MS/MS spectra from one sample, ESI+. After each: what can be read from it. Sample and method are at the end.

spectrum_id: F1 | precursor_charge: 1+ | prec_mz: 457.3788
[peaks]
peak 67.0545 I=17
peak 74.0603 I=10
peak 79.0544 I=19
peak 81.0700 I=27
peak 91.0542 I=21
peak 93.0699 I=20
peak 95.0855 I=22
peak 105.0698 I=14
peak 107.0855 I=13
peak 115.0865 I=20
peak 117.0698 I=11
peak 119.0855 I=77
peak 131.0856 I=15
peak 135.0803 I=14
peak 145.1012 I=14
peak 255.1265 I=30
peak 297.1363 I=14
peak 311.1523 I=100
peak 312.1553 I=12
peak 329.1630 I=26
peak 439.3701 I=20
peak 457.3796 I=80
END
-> Mass differences fit H2O to 439.3701. Fragments with one fitting formula: 145.1012 C11H13+, 131.0856 C10H11+, 119.0855 C9H11+, 117.0698 C9H9+, 115.0865 C5H11N2O+, 107.0855 C8H11+, 105.0698 C8H9+, 95.0855 C7H11+, 93.0699 C7H9+, 91.0542 C7H7+, 81.0700 C6H9+, 79.0544 C6H7+, 74.0603 C3H8NO+, 67.0545 C5H7+. Possible markers: 91.0542 (benzyl or tropylium). It comes off at 3.8 min.

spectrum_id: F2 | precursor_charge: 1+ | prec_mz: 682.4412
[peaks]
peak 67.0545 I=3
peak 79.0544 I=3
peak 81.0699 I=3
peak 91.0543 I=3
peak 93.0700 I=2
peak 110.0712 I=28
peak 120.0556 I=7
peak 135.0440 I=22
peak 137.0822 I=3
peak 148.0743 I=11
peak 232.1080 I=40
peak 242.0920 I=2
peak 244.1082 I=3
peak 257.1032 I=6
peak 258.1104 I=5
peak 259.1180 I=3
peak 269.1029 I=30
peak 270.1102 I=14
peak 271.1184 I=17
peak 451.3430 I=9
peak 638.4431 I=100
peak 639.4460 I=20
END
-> Fragments with one fitting formula: 120.0556 C6H6N3+, 110.0712 C5H8N3+. Possible markers: 110.0712 (histidine immonium). It comes off at 3.9 min.

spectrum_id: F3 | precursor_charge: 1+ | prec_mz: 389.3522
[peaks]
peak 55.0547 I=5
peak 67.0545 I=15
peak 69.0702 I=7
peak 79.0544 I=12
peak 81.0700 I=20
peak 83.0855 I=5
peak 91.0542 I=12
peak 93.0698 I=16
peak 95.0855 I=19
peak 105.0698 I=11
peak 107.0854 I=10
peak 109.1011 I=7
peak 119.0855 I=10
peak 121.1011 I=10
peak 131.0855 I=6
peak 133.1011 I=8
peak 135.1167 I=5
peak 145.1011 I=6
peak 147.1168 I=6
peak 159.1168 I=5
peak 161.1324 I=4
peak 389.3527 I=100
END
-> Formula candidates: C25H45N2O+, score 0.71. Top candidate: [M+H]+ of C25H44N2O. If C25H45N2O+: fragments: 161.1324 C12H17+, 159.1168 C12H15+, 147.1168 C11H15+, 145.1011 C11H13+, 135.1167 C10H15+, 133.1011 C10H13+, 131.0855 C10H11+, 121.1011 C9H13+, 119.0855 C9H11+, 109.1011 C8H13+, 107.0854 C8H11+, 105.0698 C8H9+, 95.0855 C7H11+, 93.0698 C7H9+, 91.0542 C7H7+, 83.0855 C6H11+, 81.0700 C6H9+, 79.0544 C6H7+, 69.0702 C5H9+, 67.0545 C5H7+, 55.0547 C4H7+. It comes off at 4.0 min.

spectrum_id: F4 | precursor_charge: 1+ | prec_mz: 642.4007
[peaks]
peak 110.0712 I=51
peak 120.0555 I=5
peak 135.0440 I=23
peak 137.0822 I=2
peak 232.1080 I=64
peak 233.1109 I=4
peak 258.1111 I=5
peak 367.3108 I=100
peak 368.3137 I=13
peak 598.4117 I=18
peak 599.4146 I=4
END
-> Mass differences fit CO2 to 598.4117. Fragments with one fitting formula: 110.0712 C5H8N3+. Possible markers: 110.0712 (histidine immonium). It comes off at 4.0 min.

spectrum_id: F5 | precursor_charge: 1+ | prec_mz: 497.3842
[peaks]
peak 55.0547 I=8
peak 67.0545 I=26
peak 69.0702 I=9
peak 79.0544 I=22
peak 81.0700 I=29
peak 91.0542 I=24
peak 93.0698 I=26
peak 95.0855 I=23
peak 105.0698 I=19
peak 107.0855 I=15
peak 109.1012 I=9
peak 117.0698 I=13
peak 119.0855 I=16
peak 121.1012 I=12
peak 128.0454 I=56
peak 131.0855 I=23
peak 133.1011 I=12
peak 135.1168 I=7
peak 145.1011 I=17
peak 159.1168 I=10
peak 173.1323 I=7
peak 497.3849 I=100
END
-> Fragments with one fitting formula: 173.1323 C13H17+, 159.1168 C12H15+, 145.1011 C11H13+, 135.1168 C10H15+, 133.1011 C10H13+, 131.0855 C10H11+, 121.1012 C9H13+, 119.0855 C9H11+, 117.0698 C9H9+, 109.1012 C8H13+, 107.0855 C8H11+, 105.0698 C8H9+, 95.0855 C7H11+, 93.0698 C7H9+, 91.0542 C7H7+, 81.0700 C6H9+, 79.0544 C6H7+, 69.0702 C5H9+, 67.0545 C5H7+, 55.0547 C4H7+. Possible markers: 91.0542 (benzyl or tropylium). It comes off at 4.1 min.

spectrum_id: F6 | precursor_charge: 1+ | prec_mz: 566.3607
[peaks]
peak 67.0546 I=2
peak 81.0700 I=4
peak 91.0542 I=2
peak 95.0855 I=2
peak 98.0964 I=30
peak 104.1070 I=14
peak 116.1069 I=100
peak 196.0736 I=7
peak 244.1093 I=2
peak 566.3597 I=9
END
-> Formula candidates: C31H53NO6P+, score 0.54. Top candidate: [M+H]+ of C31H52NO6P. If C31H53NO6P+: assigned ions: 196.0736 C6H15NO4P+, 116.1069 C6H14NO+, 104.1070 C5H14NO+, 98.0964 C6H12N+, 81.0700 C6H9+. It comes off at 4.2 min.

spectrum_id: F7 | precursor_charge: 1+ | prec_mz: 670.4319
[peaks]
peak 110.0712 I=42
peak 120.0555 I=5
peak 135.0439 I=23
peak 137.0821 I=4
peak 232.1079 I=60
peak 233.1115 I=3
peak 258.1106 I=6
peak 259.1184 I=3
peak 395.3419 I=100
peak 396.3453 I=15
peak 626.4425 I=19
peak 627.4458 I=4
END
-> Mass differences fit CO2 to 626.4425. Fragments with one fitting formula: 110.0712 C5H8N3+. Possible markers: 110.0712 (histidine immonium). It comes off at 4.2 min.

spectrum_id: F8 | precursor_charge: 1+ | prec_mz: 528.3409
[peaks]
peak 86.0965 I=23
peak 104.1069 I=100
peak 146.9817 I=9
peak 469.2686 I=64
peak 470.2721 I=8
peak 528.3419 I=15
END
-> Likely the lipid LPC O-18:2 (C26H52NO6P, [M+Na]+). It comes off at 4.2 min.
Peaks: m/z 528.3419 C26H52NNaO6P+ (precursor); m/z 469.2686 C23H43NaO6P+ (C3H9N lost); m/z 146.9817 C2H5NaO4P+; m/z 104.1069 C5H14NO+; m/z 86.0965 C5H12N+

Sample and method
Source given for the study: environmental samples
MS platform: Q Exactive
Preparation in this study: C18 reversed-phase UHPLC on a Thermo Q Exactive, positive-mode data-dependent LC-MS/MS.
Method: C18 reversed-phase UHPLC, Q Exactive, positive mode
Study: EMP 500 Metabolomics
Repository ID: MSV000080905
